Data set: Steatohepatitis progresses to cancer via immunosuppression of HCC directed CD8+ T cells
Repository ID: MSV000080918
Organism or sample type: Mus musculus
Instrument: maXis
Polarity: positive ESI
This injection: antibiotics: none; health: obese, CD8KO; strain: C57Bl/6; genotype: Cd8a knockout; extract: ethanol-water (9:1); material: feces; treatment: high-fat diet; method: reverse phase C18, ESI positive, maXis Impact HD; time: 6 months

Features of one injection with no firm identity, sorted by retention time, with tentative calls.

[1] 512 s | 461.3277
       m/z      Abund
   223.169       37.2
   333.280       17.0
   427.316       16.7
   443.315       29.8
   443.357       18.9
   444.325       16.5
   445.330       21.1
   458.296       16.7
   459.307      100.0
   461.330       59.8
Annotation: Ion formula probably C28H45O5+. This ion alone may not settle the call.

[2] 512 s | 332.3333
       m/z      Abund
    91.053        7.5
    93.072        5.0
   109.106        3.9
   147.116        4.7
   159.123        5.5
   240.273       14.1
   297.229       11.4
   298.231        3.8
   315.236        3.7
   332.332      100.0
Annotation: Ion formula probably C23H42N+.

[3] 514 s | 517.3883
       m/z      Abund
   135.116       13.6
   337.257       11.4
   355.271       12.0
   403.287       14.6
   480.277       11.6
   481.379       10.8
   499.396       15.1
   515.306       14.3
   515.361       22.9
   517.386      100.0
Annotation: No confident formula. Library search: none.
